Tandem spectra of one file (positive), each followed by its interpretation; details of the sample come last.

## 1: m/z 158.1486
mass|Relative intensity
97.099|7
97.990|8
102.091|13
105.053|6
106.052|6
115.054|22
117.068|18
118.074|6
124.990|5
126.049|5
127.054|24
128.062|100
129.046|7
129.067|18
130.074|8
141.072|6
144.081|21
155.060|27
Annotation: No annotation. Retention time: 7.4 min.

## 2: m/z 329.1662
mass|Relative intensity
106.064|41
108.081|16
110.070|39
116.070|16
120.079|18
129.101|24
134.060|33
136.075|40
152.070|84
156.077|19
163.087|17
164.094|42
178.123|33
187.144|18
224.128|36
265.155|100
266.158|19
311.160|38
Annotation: Small ions: 116.070 C5H10NO2+. Retention time: 3.9 min.

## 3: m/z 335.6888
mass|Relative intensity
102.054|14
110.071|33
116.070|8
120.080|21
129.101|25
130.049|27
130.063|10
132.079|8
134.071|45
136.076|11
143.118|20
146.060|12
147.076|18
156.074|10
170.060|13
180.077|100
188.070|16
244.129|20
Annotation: Small ions: 116.070 C5H10NO2+, 102.054 C4H8NO2+. Retention time: 3.6 min.

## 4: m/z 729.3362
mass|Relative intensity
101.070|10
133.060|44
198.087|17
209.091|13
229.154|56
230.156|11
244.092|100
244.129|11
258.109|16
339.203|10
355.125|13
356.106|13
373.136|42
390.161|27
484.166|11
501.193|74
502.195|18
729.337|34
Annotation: Formula candidates: C42H45N6O6+, score 0.65; C41H49N2O10+, score 0.14. The first would be C42H44N6O6 as [M+H]+. Assuming C42H45N6O6+: fragment formulas: 501.193 C31H25N4O3+, 484.166 C31H22N3O3+, 356.106 C26H14NO+, 244.092 C9H14N3O5+, 229.154 C11H21N2O3+, 209.091 C10H13N2O3+, 198.087 C8H12N3O3+, 133.060 C4H9N2O3+, 101.070 C4H9N2O+. Retention time: 3.7 min.

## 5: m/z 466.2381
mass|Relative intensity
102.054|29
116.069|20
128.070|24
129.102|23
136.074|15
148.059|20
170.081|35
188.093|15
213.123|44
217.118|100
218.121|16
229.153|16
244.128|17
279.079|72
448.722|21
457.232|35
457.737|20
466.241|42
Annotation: Small ions: 116.069 C5H10NO2+, 102.054 C4H8NO2+. Retention time: 3.8 min.

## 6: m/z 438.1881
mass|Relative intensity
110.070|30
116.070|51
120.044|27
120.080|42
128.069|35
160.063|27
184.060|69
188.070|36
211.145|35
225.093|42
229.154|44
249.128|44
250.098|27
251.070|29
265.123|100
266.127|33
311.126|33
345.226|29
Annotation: Small ions: 116.070 C5H10NO2+. Retention time: 6.3 min.

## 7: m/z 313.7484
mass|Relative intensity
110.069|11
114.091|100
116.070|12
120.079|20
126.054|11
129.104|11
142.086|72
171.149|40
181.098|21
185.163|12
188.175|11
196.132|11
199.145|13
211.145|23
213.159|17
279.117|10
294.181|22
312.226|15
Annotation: No confident match or formula. Retention time: 4.9 min.

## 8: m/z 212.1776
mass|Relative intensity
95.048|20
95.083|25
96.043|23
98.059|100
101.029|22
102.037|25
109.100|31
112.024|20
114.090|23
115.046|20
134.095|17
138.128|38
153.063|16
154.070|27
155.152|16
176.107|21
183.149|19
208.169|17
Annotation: Small ions: 138.128 C9H16N+. Retention time: 8.1 min.

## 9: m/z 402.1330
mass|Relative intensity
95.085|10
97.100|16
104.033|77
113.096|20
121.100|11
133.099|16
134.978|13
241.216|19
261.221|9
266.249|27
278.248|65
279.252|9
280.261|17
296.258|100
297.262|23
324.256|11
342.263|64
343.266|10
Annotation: Small ions: 104.033 C3H6NO3+, 97.100 C7H13+. Retention time: 7.7 min.

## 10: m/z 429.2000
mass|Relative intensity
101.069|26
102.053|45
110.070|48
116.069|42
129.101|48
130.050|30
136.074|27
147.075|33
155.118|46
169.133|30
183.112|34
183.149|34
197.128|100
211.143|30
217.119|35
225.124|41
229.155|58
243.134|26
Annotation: Small ions: 116.069 C5H10NO2+, 102.053 C4H8NO2+, 101.069 C4H9N2O+. Retention time: 3.5 min.

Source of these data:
Species: Photorhabdus or Xenorhabdus
Mass spectrometer: impact
Preparation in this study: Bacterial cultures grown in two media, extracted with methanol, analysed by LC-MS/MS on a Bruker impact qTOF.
Sample metadata: material: bacterial culture extract; method: Bruker impact qTOF LC-MS/MS; extract: methanol
Dataset: PhotoXeno Thai screen
Accession: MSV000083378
